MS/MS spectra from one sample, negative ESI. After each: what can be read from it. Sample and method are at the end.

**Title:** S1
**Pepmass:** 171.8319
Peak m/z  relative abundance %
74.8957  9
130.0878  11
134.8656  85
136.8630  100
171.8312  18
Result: Likely inorganic or metal-containing ion. This scan alone may not settle the call. tR 108 s. Collision energy 77.

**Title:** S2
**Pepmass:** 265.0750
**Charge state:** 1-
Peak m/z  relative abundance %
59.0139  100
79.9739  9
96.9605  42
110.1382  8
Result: Ion formula probably C10H17O6S-. tR 109 s. Collision energy 77.
Assigned peaks: 59.0139 = C2H3O2-; 96.9605 = HO4S-

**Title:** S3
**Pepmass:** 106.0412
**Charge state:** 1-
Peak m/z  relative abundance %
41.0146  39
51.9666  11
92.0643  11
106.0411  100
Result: Ion formula probably C5H4N3-. tR 109 s. Collision energy 77.
Chance of each structure for C5H5N3 [M-H]-: pyridine-2,5-diimine, N=C1C=CC(=N)N=C1 (0.14); other (0.86)

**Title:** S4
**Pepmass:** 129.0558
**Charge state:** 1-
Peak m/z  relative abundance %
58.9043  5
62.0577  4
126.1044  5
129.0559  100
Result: The ion is C6H9O3-. tR 109 s. Collision energy 77.

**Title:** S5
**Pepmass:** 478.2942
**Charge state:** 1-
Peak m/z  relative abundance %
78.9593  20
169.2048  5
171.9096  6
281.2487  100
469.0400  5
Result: Probably LPE 18:1, C23H46NO7P, as [M-H]-. tR 111 s. Collision energy 77.
Assigned peaks: 78.9593 = O3P-; 281.2487 = C18H33O2-

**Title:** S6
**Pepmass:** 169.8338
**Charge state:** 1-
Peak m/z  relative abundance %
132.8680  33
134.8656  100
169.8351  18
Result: Likely inorganic or metal-containing ion. This scan alone may not settle the call. tR 111 s. Collision energy 77.

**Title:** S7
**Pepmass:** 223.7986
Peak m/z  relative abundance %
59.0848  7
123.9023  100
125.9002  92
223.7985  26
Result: Likely inorganic or metal-containing ion. This scan alone may not settle the call. tR 112 s. Collision energy 77.

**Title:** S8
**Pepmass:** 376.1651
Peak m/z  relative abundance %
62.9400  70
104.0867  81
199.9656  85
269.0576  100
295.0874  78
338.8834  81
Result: The ion is C16H27ClN3O5-. This ion alone may not settle the call. tR 112 s. Collision energy 77.

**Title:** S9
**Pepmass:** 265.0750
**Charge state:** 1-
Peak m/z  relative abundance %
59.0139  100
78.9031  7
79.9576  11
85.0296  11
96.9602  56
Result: C10H17O6S-; most likely C10H18O6S as [M-H]-. No structure assigned. This scan alone may not settle the call. tR 113 s. Collision energy 77.
Assigned peaks: 59.0139 = C2H3O2-; 85.0296 = C4H5O2-; 96.9602 = HO4S-

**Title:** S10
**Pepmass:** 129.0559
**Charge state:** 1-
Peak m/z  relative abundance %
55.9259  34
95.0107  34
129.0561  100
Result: The ion is C6H9O3-. This scan alone may not settle the call. tR 113 s. Collision energy 77.

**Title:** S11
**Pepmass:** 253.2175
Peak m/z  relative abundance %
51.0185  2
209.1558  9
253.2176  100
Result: C16H29O2-; most likely C16H30O2 as [M-H]-. No structure assigned. This scan alone may not settle the call. tR 113 s. Collision energy 77.
Assigned peaks: 209.1558 = C13H21O2- (loss of C3H8); 253.2176 = C16H29O2- precursor

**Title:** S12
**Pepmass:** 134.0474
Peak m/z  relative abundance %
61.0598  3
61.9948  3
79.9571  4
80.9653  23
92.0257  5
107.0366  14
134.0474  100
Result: The ion is C5H4N5-. tR 114 s. Collision energy 77.

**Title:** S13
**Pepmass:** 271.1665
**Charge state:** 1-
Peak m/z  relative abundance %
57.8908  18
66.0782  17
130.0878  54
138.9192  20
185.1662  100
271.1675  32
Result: C13H23N2O4-; most likely C13H24N2O4 as [M-H]-. No structure assigned. Likely class: Carboxylic acids and derivatives. tR 114 s. Collision energy 77.
Assigned peaks: 130.0878 = C6H12NO2-; 185.1662 = C10H21N2O- (loss of C3H2O3); 271.1675 = C13H23N2O4- precursor
Chance of each structure for C13H24N2O4 [M-H]-: CC(=O)NC(C(=O)NC(CC(C)C)C(=O)O)C(C)C (0.40); other (0.60)

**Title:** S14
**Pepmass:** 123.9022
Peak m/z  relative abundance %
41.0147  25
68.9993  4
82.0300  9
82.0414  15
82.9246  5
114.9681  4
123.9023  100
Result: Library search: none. No formula scored well. tR 115 s. Collision energy 77.

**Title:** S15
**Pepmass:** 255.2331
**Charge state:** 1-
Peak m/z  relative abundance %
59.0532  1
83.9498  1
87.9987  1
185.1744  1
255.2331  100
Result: The ion is C16H31O2-. Possibly formed in the source. tR 116 s. Collision energy 77.

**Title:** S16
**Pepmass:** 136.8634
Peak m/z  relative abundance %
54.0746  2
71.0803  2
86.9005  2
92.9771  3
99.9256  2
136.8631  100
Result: Likely inorganic or metal-containing ion. This scan alone may not settle the call. tR 116 s. Collision energy 77.

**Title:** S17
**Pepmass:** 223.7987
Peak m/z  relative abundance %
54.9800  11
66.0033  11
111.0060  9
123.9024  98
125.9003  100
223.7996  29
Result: Likely inorganic or metal-containing ion. This scan alone may not settle the call. tR 116 s. Collision energy 77.

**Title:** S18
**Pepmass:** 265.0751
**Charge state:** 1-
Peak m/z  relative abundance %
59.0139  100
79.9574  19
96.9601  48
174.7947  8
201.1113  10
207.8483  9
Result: C10H17O6S-; most likely C10H18O6S as [M-H]-. No structure assigned. This scan alone may not settle the call. tR 116 s. Collision energy 77.
Assigned peaks: 59.0139 = C2H3O2-; 96.9601 = HO4S-

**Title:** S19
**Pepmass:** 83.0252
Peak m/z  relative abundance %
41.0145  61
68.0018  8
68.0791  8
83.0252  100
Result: C3H3N2O-; most likely C3H4N2O as [M-H]-. No structure assigned. tR 116 s. Collision energy 77.
Assigned peaks: 68.0018 = C2N2O-•; 83.0252 = C3H3N2O- precursor
Chance of each structure for C3H4N2O [M-H]-: 1,3-Dihydroimidazol-2-one, O=c1[nH]cc[nH]1 (0.28); Cyanoacetamide, N#CCC(N)=O (0.05); other (0.67)

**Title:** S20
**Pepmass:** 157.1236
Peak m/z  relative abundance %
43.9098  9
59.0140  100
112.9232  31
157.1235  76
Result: C9H17O2-; most likely C9H18O2 as [M-H]-. No structure assigned. The spectrum may be mixed. tR 117 s. Collision energy 77.
Assigned peaks: 59.0140 = C2H3O2- (loss of C7H14); 157.1235 = C9H17O2- precursor
Chance of each structure for C9H18O2 [M-H]-: Heptyl acetate, CCCCCCCOC(C)=O (0.28); other (0.72)

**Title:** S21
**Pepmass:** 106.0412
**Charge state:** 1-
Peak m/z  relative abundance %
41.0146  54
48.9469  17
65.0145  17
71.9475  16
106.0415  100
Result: C5H4N3-; most likely C5H5N3 as [M-H]-. No structure assigned. tR 118 s. Collision energy 77.
Assigned peaks: 65.0145 = C3HN2- (loss of C2H3N); 106.0415 = C5H4N3- precursor

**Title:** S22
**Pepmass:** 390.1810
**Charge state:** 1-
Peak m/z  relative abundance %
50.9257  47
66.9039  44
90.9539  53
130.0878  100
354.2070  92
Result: Ion formula probably C17H29ClN3O5-. This scan alone may not settle the call. tR 118 s. Collision energy 77.

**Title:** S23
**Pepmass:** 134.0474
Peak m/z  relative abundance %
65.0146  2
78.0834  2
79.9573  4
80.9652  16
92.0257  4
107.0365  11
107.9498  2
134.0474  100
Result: The ion is C5H4N5-. tR 118 s. Collision energy 77.

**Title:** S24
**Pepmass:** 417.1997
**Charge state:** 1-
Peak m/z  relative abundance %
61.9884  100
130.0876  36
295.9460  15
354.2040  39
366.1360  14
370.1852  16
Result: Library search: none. Ranked ion formulas (unconfirmed): C17H29N4O8-, score 0.34. tR 118 s. Collision energy 77.

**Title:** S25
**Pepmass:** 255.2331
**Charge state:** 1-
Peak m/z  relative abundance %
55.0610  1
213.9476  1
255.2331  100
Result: Ion formula probably C16H31O2-. This scan alone may not settle the call. tR 119 s. Collision energy 77.

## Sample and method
Sample origin: Escherichia coli
Instrument: Thermo Orbitrap Exploris 240
Strain: clinical isolate
Treatment: untreated growth control
Material: bacterial cell pellet
Time: 0 h
Data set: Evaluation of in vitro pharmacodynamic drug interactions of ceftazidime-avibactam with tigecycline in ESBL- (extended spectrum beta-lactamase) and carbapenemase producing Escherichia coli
